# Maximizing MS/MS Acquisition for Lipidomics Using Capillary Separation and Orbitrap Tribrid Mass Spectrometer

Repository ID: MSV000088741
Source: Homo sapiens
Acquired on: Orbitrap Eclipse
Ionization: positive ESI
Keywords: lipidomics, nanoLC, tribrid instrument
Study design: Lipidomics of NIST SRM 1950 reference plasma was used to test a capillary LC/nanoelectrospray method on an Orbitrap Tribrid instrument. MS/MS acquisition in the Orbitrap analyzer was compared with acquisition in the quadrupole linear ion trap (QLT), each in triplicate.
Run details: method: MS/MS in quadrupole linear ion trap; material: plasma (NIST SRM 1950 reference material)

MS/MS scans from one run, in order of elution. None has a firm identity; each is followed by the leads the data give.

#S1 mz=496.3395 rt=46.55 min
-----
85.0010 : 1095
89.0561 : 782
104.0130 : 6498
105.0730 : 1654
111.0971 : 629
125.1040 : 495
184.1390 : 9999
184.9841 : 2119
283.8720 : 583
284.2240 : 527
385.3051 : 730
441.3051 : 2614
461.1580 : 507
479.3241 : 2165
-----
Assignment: The ion is C24H51NO7P+. A better scan would help confirm this.

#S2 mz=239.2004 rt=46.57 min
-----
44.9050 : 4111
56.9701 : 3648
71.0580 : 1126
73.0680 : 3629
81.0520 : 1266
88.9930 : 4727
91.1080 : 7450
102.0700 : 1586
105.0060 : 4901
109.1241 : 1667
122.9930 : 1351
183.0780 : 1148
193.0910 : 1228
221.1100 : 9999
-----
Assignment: Ion formula probably C15H27O2+. Much of the strong signal is not assigned to this ion.

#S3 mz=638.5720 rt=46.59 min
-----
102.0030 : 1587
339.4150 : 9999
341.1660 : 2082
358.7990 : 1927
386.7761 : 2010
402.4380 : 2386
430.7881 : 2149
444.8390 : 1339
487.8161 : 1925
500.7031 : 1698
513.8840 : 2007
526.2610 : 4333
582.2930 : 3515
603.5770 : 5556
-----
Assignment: Ion formula probably C39H76NO5+. Much of the strong signal is not assigned to this ion.

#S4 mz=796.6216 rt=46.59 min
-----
81.0600 : 508
184.0600 : 9999 C8H10NO4+
184.9510 : 1781
510.3531 : 434 C25H53NO7P+
523.5391 : 879
524.5671 : 954
552.6840 : 735
656.3541 : 511
-----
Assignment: Likely the lipid PC 38:2 (C46H88NO8P, [M+H-H2O]+). (p = 0.71)

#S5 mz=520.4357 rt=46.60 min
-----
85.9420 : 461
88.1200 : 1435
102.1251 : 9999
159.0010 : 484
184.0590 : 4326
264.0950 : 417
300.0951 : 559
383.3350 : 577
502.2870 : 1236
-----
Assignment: Ion formula probably C32H58NO4+. Much of the strong signal is not assigned to this ion.

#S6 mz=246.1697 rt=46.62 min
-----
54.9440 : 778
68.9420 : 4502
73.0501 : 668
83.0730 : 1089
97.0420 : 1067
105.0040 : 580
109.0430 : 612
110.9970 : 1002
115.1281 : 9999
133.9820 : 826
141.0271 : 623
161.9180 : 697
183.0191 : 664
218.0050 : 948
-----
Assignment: Ion formula probably C12H24NO4+. A better scan would help confirm this. Much of the strong signal is not assigned to this ion.

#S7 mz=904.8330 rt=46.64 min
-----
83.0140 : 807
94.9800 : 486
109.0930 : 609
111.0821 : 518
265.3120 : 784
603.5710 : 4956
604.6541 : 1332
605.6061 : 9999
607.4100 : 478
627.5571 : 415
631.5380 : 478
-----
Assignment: Ion formula probably C57H110NO6+.

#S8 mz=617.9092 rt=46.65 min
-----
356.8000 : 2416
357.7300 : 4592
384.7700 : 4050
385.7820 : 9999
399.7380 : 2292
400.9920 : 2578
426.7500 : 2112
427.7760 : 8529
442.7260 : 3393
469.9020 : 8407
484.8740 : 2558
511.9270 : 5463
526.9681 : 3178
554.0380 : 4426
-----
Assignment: Likely inorganic or metal-containing ion. (p = 0.65)

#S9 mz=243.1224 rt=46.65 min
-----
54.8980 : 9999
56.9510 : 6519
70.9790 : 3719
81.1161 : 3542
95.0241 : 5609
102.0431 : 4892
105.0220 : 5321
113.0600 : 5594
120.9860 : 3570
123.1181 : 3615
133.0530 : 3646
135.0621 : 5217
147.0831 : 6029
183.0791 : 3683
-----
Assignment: No confident formula. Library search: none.

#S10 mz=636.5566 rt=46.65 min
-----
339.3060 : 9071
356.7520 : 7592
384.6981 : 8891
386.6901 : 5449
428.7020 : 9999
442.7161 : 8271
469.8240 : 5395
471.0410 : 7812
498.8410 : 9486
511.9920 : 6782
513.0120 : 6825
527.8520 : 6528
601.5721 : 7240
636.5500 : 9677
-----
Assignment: Likely inorganic or metal-containing ion. (p = 0.65)

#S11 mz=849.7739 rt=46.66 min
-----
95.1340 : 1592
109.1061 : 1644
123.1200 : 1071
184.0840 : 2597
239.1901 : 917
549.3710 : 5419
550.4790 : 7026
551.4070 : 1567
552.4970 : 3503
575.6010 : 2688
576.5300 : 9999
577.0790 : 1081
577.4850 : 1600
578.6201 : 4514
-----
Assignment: Ion formula probably C53H102NO6+. What was isolated is the M+1 isotope of that ion.

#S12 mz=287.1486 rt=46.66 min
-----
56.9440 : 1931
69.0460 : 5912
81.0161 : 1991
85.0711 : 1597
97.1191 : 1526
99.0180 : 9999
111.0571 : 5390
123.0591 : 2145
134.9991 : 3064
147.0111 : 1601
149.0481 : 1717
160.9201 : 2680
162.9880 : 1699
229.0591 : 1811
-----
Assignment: No confident formula. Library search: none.

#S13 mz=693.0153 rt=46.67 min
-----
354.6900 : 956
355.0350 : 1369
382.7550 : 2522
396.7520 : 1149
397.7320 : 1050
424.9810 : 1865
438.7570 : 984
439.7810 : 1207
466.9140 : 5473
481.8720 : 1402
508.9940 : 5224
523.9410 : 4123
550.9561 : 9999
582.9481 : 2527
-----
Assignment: Likely inorganic or metal-containing ion. (p = 0.65)

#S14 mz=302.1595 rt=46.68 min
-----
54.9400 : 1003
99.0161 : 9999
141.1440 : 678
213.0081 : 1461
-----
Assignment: The ion is C14H24NO6+. A better scan would help confirm this. Much of the strong signal is not assigned to this ion.

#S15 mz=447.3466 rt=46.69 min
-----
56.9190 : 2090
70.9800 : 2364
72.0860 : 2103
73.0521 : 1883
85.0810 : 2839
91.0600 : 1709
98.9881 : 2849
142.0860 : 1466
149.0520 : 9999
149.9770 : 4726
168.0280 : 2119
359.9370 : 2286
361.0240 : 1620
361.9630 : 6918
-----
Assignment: Ion formula probably C28H47O4+. Much of the strong signal is not assigned to this ion.

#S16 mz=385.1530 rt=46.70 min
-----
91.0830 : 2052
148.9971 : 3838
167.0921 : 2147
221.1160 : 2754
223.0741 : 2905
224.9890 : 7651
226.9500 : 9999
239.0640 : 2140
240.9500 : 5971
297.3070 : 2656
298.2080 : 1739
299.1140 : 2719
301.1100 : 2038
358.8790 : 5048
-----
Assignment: No confident formula. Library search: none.

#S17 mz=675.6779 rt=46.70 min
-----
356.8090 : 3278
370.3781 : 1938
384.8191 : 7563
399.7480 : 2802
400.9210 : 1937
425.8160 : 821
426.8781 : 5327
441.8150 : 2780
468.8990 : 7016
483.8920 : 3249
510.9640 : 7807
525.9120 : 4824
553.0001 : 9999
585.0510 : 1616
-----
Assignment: Likely inorganic or metal-containing ion. (p = 0.65)

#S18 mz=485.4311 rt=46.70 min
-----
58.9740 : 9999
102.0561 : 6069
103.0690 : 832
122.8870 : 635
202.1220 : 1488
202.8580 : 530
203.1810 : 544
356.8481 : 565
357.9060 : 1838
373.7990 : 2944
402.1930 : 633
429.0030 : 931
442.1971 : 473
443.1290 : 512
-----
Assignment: Ion formula probably C28H57N2O4+. Another ion of the same compound would help confirm this.

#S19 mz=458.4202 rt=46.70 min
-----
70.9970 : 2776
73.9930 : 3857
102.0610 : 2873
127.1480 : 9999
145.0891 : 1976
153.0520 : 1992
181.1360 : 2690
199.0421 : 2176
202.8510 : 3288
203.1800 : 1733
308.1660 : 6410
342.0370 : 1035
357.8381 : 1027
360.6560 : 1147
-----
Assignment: Ion formula probably C27H56NO4+. Much of the strong signal is not assigned to this ion.

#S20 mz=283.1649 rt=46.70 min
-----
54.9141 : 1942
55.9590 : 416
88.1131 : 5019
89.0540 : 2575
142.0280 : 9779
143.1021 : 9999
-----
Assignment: Ion formula probably C14H23N2O4+. A better scan would help confirm this.

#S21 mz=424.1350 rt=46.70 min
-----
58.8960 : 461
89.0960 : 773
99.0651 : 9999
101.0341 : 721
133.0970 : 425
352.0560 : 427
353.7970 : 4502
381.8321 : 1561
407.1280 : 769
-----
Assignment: No confident formula. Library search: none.

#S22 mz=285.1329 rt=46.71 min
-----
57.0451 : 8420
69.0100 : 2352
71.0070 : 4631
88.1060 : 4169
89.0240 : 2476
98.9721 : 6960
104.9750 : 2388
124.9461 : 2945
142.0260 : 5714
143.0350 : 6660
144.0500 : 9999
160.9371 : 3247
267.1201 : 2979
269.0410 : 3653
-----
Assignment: No confident formula. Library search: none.

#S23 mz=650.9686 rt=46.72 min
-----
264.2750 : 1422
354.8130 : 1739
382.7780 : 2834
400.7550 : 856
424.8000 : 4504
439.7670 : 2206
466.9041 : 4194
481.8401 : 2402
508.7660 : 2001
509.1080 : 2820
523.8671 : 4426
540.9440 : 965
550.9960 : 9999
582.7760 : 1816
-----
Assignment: Likely inorganic or metal-containing ion. (p = 0.65)

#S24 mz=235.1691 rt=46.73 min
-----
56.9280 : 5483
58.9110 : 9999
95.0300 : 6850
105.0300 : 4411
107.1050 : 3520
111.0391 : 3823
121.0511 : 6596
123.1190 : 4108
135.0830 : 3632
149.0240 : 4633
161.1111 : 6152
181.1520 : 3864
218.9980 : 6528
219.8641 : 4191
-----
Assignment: Ion formula probably C15H23O2+. Much of the strong signal is not assigned to this ion.

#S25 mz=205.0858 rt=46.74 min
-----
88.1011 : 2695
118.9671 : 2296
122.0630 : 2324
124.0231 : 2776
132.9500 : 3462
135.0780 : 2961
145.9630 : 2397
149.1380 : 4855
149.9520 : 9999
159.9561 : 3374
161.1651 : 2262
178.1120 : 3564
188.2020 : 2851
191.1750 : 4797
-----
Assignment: No confident formula. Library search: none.

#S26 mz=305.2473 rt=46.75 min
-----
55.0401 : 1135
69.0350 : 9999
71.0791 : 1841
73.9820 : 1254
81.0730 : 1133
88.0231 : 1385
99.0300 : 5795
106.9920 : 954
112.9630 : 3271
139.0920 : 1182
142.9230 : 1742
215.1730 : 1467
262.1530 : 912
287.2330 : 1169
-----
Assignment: Ion formula probably C20H33O2+. Much of the strong signal is not assigned to this ion.

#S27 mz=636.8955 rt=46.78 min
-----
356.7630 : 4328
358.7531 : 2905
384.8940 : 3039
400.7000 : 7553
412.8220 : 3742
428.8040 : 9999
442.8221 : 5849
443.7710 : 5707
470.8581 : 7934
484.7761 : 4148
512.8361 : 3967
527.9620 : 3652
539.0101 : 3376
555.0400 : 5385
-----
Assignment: Likely inorganic or metal-containing ion. (p = 0.65)

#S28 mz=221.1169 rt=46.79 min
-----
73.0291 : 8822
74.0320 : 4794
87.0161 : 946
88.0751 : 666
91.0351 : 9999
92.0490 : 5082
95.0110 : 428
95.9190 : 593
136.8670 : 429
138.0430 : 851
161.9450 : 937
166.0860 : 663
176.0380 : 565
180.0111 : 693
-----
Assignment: No confident formula. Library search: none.

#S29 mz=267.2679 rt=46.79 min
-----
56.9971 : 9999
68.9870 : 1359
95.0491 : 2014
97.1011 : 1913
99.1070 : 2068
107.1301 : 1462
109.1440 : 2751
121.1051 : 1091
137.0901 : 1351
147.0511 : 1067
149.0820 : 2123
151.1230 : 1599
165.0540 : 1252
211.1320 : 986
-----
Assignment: No confident formula. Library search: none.
